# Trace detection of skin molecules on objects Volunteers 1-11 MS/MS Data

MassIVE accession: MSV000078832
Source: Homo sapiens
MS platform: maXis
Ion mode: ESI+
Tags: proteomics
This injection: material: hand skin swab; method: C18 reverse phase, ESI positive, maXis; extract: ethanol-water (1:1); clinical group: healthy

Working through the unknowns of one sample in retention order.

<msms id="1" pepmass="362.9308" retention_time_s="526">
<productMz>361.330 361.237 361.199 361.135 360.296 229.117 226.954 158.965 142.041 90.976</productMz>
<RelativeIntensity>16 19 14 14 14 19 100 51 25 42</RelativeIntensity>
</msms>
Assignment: Reads as inorganic or metal-containing ion. This scan alone may not settle the call. (p = 0.75)

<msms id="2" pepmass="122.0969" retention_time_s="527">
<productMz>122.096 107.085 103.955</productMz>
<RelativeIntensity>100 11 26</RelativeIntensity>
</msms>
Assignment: Best ion formula, uncertain: C8H12N+. This scan alone may not settle the call.

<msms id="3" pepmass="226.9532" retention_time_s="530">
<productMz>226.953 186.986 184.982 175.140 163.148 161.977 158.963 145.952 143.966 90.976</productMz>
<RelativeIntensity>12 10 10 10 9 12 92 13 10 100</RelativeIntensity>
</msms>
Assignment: Reads as inorganic or metal-containing ion. (p = 0.80)

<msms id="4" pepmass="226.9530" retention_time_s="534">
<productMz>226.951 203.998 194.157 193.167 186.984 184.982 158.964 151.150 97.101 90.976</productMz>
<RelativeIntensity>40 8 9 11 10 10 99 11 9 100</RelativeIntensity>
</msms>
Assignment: Likely salt cluster ion: C3HO4F3Na3+. This scan alone may not settle the call. (p = 0.95)

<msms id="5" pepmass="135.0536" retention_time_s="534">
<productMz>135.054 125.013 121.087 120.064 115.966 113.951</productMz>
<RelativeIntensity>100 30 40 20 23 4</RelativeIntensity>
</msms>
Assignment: No confident match or formula.

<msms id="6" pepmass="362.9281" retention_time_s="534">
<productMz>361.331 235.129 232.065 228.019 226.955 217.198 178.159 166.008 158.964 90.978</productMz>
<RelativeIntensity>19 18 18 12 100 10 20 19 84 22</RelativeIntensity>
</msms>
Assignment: Reads as inorganic or metal-containing ion. (p = 0.80)

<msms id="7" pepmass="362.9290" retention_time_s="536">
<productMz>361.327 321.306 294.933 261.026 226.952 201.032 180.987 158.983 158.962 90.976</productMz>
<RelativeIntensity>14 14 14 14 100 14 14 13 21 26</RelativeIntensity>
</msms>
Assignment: Reads as inorganic or metal-containing ion. This scan alone may not settle the call. (p = 0.78)

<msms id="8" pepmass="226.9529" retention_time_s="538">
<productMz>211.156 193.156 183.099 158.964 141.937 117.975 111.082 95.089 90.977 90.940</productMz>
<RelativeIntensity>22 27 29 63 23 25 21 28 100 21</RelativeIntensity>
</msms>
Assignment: Likely salt cluster ion: C3HO4F3Na3+. This scan alone may not settle the call. (p = 0.95)

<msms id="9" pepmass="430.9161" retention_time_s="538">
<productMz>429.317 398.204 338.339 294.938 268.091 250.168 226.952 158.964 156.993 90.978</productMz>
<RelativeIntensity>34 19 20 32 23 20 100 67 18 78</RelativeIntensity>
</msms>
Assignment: Reads as inorganic or metal-containing ion. This scan alone may not settle the call. (p = 0.74)

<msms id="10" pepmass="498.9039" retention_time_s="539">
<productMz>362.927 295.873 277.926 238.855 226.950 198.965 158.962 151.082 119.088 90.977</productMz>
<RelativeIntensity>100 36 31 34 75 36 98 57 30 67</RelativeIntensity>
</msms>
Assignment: Reads as inorganic or metal-containing ion. This scan alone may not settle the call. (p = 0.78)

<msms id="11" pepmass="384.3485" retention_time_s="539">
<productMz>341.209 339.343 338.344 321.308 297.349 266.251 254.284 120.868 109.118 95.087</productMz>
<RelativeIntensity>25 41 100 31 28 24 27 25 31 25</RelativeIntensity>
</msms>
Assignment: Best ion formula, uncertain: C23H46NO3+. Much of the strong signal is not assigned to this ion.

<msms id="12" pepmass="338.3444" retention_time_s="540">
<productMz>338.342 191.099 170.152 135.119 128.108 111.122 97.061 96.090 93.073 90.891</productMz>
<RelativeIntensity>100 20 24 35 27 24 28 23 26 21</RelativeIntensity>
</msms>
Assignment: Best ion formula, uncertain: C22H44NO+. This scan alone may not settle the call.

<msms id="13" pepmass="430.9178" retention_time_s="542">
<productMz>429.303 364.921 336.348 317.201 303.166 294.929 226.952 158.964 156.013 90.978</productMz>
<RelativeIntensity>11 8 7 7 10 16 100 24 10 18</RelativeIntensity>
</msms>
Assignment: Reads as inorganic or metal-containing ion. (p = 0.80)

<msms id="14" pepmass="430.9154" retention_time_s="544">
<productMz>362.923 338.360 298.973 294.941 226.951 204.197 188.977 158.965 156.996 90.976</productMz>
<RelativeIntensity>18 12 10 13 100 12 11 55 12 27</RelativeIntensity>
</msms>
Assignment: Reads as inorganic or metal-containing ion. This scan alone may not settle the call. (p = 0.73)

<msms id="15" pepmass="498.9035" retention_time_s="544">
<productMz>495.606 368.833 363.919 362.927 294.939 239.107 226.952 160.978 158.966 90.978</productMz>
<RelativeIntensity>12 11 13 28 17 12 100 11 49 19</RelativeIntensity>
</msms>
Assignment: Reads as inorganic or metal-containing ion. (p = 0.80)

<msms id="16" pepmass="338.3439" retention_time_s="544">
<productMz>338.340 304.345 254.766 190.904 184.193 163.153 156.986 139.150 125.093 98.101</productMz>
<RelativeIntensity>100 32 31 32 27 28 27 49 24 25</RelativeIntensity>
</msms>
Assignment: Best ion formula, uncertain: C22H44NO+. This scan alone may not settle the call. Much of the strong signal is not assigned to this ion.

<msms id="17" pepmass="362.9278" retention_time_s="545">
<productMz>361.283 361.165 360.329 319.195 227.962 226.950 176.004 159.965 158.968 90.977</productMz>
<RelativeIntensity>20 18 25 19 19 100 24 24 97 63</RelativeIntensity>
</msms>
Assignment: Reads as inorganic or metal-containing ion. (p = 0.80)

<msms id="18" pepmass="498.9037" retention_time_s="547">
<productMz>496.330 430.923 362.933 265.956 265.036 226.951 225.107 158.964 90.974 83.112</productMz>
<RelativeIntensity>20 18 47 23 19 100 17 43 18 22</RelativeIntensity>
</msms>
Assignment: Reads as inorganic or metal-containing ion. This scan alone may not settle the call. (p = 0.77)

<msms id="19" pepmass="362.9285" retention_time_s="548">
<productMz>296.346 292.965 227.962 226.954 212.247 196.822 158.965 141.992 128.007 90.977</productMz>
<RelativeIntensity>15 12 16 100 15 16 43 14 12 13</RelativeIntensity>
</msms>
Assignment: Reads as inorganic or metal-containing ion. This scan alone may not settle the call. (p = 0.78)

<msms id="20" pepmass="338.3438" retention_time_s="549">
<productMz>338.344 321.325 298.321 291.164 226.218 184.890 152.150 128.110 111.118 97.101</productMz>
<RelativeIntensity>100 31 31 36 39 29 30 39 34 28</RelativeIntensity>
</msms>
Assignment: Best ion formula, uncertain: C22H44NO+. This scan alone may not settle the call.

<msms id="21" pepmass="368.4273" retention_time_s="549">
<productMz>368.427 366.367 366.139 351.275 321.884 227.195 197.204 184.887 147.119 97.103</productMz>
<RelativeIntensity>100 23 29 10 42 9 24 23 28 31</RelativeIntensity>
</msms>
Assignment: Best ion formula, uncertain: C25H54N+.

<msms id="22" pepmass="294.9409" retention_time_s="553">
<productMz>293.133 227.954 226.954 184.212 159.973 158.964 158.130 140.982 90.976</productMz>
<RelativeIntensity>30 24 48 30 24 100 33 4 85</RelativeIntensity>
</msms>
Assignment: Likely salt cluster ion: C4O4F6Na3+. (p = 0.97)

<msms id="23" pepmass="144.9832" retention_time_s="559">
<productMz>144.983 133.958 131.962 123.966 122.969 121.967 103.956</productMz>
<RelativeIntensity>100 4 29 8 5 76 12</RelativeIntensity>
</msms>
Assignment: Reads as inorganic or metal-containing ion. This scan alone may not settle the call. (p = 0.76)

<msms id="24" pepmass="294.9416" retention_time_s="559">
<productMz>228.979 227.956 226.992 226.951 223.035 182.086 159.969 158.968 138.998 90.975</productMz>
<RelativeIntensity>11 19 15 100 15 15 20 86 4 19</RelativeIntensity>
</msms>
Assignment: Likely salt cluster ion: C4O4F6Na3+. (p = 0.97)

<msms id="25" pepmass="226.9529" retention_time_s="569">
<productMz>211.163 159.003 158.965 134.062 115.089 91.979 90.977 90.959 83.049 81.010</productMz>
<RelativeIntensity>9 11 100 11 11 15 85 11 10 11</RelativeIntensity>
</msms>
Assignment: Reads as inorganic or metal-containing ion. (p = 0.80)

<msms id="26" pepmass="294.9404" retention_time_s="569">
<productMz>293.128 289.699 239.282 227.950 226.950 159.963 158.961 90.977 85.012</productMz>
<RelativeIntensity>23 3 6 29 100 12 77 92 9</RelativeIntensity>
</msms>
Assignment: Reads as inorganic or metal-containing ion. (p = 0.80)

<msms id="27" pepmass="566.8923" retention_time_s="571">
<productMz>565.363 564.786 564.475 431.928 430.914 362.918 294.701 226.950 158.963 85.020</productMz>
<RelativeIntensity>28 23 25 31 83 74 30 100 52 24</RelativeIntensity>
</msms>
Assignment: Reads as inorganic or metal-containing ion. This scan alone may not settle the call. (p = 0.56)

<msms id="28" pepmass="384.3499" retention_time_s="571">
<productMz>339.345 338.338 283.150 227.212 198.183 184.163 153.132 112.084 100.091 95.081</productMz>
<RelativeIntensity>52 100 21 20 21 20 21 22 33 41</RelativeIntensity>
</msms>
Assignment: Ion formula C23H46NO3+; adduct and structure open. Much of the strong signal is not assigned to this ion.

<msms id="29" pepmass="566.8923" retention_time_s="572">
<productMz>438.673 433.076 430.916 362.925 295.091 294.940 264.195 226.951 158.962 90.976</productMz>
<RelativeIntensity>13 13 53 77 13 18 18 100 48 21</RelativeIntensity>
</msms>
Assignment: Reads as inorganic or metal-containing ion. This scan alone may not settle the call. (p = 0.65)

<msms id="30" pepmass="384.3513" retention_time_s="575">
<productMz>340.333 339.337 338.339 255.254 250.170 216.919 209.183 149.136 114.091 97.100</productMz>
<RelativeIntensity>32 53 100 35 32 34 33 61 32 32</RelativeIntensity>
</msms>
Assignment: Ion formula C23H46NO3+; adduct and structure open. Much of the strong signal is not assigned to this ion.
